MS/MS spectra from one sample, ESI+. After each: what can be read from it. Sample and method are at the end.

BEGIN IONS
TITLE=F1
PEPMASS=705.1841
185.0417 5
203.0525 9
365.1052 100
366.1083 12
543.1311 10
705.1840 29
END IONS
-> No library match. Ranked ion formulas (unconfirmed): C27H38NaO20+ (score 0.21, explains 96%). Neutral losses: C6H10O5 to 543.1311. Observed at 0.2 min.

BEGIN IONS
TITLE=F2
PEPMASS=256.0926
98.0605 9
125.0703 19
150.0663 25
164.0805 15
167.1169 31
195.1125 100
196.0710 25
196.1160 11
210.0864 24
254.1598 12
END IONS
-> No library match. No confident formula. Neutral losses: CH2O2 to 210.0864, C2H4O2 to 196.0710. Fragments with one fitting formula: 98.0605 C5H8NO+. Observed at 0.4 min.

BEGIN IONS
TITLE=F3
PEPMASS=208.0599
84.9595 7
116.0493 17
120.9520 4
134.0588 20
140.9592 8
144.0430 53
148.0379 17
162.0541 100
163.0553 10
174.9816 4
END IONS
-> Ion formula probably C10H10NO4+. This spectrum alone may not be enough to confirm it. Observed at 1.6 min.
Assigned peaks: 116.0493: C8H6N+ loss of C2H4O4; 134.0588: C8H8NO+ loss of C2H2O3; 162.0541: C9H8NO2+ loss of CH2O2
Structure candidates for C10H9NO4 [M+H]+, most likely first: 2-(7-hydroxy-2-oxo-1,3-dihydroindol-3-yl)acetic acid, O=C(O)CC1C(=O)Nc2c(O)cccc21 10%; 2-(6-hydroxy-2-oxo-1,3-dihydroindol-3-yl)acetic acid, O=C(O)CC1C(=O)Nc2cc(O)ccc21 3%; not listed 87%

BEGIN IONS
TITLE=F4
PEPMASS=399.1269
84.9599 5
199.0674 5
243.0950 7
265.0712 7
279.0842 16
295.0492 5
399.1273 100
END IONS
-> Tentatively Riboflavin, Cc1cc2nc3c(=O)[nH]c(=O)nc-3n(CC(O)C(O)C(O)CO)c2cc1C (C17H20N4O6, [M+Na]+). Class: Pteridines and derivatives. Observed at 3.3 min.
Structure candidates for C17H20N4O6 [M+Na]+, most likely first: Riboflavin, Cc1cc2nc3c(=O)[nH]c(=O)nc-3n(CC(O)C(O)C(O)CO)c2cc1C 62%; Cc1ccc2c(nc3c(=O)[nH]c(=O)nc-3n2CC(O)C(O)C(O)CO)c1C 9%; Cc1cccc2c1nc1c(=O)n(C)c(=O)nc-1n2CC(O)C(O)C(O)CO 6%; not listed 23%

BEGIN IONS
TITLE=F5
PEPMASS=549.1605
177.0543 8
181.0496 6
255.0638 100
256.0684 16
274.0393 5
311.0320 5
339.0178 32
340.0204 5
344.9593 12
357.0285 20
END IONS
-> C26H29O13+; most likely C26H28O13 as [M+H]+. No structure assigned. Observed at 3.5 min.
Assigned peaks: 177.0543: C10H9O3+; 181.0496: C9H9O4+; 255.0638: C15H11O4+; 339.0178: C10H11O13+

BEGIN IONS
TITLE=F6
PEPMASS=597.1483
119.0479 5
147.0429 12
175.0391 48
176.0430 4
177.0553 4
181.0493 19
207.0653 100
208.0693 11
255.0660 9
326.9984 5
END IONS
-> Ion formula probably C26H29O16+. Class: Organooxygen compounds. Observed at 3.9 min.
Assigned peaks: 119.0479: C8H7O+; 147.0429: C9H7O2+; 175.0391: C10H7O3+; 181.0493: C9H9O4+; 207.0653: C11H11O4+; 255.0660: C15H11O4+; 326.9984: C12H7O11+

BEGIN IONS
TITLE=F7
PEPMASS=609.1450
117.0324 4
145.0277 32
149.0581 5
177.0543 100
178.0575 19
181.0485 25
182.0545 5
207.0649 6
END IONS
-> Ion formula probably C27H29O16+. Observed at 4.2 min.
Assigned peaks: 117.0324: C8H5O+; 145.0277: C9H5O2+; 177.0543: C10H9O3+; 181.0485: C9H9O4+; 207.0649: C11H11O4+

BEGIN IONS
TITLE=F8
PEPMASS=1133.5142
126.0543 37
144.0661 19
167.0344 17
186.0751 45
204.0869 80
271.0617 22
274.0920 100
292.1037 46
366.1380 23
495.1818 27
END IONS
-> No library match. No confident formula. Fragments with one fitting formula: 144.0661 C6H10NO3+. Observed at 4.3 min.

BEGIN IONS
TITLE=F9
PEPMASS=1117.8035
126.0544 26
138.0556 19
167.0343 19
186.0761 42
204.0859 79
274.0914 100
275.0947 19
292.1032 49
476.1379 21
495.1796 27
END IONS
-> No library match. No confident formula. Fragments with one fitting formula: 138.0556 C7H8NO2+. Observed at 4.3 min.

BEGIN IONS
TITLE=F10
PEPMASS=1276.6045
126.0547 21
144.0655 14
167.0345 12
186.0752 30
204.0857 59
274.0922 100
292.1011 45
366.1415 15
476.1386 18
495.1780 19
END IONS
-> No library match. No confident formula. Fragments with one fitting formula: 144.0655 C6H10NO3+. Observed at 4.4 min.

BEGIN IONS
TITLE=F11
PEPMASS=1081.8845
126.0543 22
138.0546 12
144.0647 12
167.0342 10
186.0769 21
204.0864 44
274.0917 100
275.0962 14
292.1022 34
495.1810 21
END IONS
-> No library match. No confident formula. Fragments with one fitting formula: 144.0647 C6H10NO3+. Observed at 4.4 min.

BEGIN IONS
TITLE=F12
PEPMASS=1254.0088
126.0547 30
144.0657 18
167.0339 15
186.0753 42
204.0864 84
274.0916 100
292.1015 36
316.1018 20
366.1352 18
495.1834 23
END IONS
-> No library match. No confident formula. Fragments with one fitting formula: 144.0657 C6H10NO3+. Observed at 4.4 min.

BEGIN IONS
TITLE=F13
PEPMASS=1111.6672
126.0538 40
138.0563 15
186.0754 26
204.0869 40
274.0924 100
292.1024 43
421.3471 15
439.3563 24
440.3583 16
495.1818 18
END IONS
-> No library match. No confident formula. Observed at 4.4 min.

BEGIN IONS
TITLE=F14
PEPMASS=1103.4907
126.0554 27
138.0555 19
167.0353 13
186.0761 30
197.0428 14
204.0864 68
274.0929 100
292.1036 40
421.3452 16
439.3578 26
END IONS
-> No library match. No confident formula. Fragments with one fitting formula: 138.0555 C7H8NO2+, 126.0554 C6H8NO2+. Observed at 4.4 min.

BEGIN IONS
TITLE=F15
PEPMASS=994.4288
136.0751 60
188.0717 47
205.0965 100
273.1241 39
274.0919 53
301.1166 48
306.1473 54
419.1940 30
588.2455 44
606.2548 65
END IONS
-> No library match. No confident formula. Observed at 4.4 min.

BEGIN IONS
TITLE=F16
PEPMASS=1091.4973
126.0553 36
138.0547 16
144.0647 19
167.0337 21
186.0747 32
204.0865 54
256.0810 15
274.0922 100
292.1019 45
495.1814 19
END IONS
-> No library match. No confident formula. Fragments with one fitting formula: 144.0647 C6H10NO3+, 126.0553 C6H8NO2+. Observed at 4.4 min.

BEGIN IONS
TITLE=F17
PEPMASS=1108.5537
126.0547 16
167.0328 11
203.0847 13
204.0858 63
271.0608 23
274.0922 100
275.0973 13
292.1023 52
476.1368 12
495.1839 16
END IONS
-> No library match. No confident formula. Observed at 4.5 min.

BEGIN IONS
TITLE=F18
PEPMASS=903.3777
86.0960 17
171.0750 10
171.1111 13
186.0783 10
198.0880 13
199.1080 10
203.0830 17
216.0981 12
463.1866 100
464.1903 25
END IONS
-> Likely Diferuloyl putrescine, COc1cc(C=CC(=O)NCCCCNC(=O)C=Cc2ccc(O)c(OC)c2)ccc1O (C24H28N2O6, [2M+Na]+). Another ion of the same compound would help confirm this. Observed at 4.5 min.
Assigned peaks: 86.0960: C5H12N+; 171.0750: C7H11N2O3+; 171.1111: C6H16N2NaO2+; 186.0783: C11H10N2O+•

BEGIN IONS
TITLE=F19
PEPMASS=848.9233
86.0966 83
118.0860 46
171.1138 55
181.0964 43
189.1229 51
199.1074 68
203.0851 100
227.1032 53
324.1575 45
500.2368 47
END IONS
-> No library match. No confident formula. Fragments with one fitting formula: 118.0860 C5H12NO2+, 86.0966 C5H12N+. Possible markers: 86.0966 (leucine or isoleucine immonium). Observed at 4.6 min.

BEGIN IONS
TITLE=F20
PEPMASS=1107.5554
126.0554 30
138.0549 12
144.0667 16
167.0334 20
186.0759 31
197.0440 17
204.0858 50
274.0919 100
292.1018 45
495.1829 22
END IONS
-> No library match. No confident formula. Fragments with one fitting formula: 126.0554 C6H8NO2+. Observed at 4.7 min.

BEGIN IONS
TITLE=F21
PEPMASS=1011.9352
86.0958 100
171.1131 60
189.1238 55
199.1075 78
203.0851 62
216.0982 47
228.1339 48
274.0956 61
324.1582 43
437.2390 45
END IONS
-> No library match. No confident formula. Fragments with one fitting formula: 86.0958 C5H12N+. Possible markers: 86.0958 (leucine or isoleucine immonium). Observed at 4.8 min.

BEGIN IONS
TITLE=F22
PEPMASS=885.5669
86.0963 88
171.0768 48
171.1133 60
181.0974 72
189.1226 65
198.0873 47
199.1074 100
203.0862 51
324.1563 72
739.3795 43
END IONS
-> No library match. No confident formula. Fragments with one fitting formula: 86.0963 C5H12N+. Possible markers: 86.0963 (leucine or isoleucine immonium). Observed at 4.8 min.

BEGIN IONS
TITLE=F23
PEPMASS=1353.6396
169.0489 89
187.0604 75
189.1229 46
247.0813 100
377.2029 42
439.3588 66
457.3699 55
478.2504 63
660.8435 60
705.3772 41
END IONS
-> Ion formula probably C63H101O31+. This scan alone may not settle the call. Observed at 4.8 min.

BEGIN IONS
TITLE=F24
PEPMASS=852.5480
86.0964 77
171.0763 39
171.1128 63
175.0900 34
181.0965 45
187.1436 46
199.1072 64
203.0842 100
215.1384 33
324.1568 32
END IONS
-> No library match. No confident formula. Fragments with one fitting formula: 86.0964 C5H12N+. Possible markers: 86.0964 (leucine or isoleucine immonium). Observed at 4.8 min.

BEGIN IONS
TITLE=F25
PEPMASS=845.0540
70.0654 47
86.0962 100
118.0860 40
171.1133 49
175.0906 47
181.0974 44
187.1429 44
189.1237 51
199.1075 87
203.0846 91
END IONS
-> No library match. No confident formula. Fragments with one fitting formula: 118.0860 C5H12NO2+, 86.0962 C5H12N+, 70.0654 C4H8N+. Possible markers: 86.0962 (leucine or isoleucine immonium), 70.0654 (proline immonium). Observed at 4.9 min.

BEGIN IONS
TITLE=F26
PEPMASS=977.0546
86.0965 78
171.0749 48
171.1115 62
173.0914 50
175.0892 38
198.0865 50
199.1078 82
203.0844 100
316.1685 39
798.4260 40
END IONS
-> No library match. No confident formula. Fragments with one fitting formula: 173.0914 C7H13N2O3+, 86.0965 C5H12N+. Possible markers: 86.0965 (leucine or isoleucine immonium). Observed at 4.9 min.

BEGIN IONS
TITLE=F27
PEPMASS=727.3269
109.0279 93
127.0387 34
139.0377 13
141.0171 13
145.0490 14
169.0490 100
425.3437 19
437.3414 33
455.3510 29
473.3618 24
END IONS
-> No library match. No confident formula. Observed at 5.1 min.

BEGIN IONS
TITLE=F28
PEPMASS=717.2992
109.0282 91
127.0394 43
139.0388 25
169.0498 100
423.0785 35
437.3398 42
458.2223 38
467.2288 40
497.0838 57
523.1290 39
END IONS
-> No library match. No confident formula. Fragments with one fitting formula: 127.0394 C6H7O3+. Observed at 5.1 min.

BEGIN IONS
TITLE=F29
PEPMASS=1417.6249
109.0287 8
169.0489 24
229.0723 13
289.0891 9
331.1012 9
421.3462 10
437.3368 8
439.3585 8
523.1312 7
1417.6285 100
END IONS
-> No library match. No confident formula. Fragments with one fitting formula: 109.0287 C6H5O2+. Observed at 5.1 min.

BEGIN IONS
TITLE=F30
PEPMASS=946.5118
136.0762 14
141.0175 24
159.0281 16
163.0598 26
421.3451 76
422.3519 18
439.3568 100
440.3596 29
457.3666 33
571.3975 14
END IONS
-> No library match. No confident formula. Fragments with one fitting formula: 136.0762 C8H10NO+. Observed at 5.2 min.

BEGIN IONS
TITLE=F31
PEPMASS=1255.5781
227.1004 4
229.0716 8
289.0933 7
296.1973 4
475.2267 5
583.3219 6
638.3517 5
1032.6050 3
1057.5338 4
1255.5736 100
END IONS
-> C59H92NaO27+; most likely C59H92O27 as [M+Na]+. No structure assigned. Another ion of the same compound would help confirm this. Observed at 5.2 min.
Assigned peaks: 229.0716: C10H13O6+; 296.1973: C17H28O4+•; 1032.6050: C56H88O17+•; 1255.5736: C59H92NaO27+ (precursor)

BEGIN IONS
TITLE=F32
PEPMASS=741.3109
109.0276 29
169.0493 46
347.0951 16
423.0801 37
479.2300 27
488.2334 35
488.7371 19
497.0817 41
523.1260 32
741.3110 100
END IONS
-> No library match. No confident formula. Observed at 5.4 min.

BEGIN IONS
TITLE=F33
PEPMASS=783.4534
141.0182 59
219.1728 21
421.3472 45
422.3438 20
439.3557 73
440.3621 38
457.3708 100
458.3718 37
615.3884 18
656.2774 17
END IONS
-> C41H67O14+; most likely C41H66O14 as [M+H]+. No structure assigned. Observed at 5.6 min.
Assigned peaks: 141.0182: C6H5O4+; 219.1728: C15H23O+; 421.3472: C30H45O+; 439.3557: C30H47O2+; 440.3621: C30H48O2+•; 615.3884: C36H55O8+

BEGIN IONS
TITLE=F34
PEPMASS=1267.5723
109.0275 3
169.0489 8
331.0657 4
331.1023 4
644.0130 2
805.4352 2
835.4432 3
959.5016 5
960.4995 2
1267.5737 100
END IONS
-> C60H92NaO27+; most likely C60H92O27 as [M+Na]+. No structure assigned. Observed at 5.6 min.
Assigned peaks: 109.0275: C6H5O2+; 169.0489: C8H9O4+; 331.0657: C13H15O10+; 331.1023: C14H19O9+; 1267.5737: C60H92NaO27+ (precursor)
Structure candidates for C60H92O27 [M+Na]+, most likely first: Soyasaponin Ah, CC(=O)OCC1OC(OC2C(O)COC(OC3C(O)C(C)(C)CC4C5=CCC6C7(C)CCC(OC8OC(C(=O)O)C(O)C(O)C8OC8OCC(O)C(O)C8O)C(C)(CO)C7CCC6(C)C5(C)CCC43C)C2O)C(OC(C)=O)C(OC(C)=O)C1OC(C)=O 48%; not listed 52%

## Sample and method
Source given for the study: food metagenome
Mass spectrometer: maXis
Study design: Untargeted LC-MS/MS of peanut-based food products (peanut powder with amylase, corn-soy blends, ready-to-use supplementary food) extracted with ethanol or methanol. The design compares extraction solvents across products.
Material: corn-soy-whey blend
Method: C18 RP-UHPLC maXis positive
Extract: methanol
Title: Peanut powders and RUSF
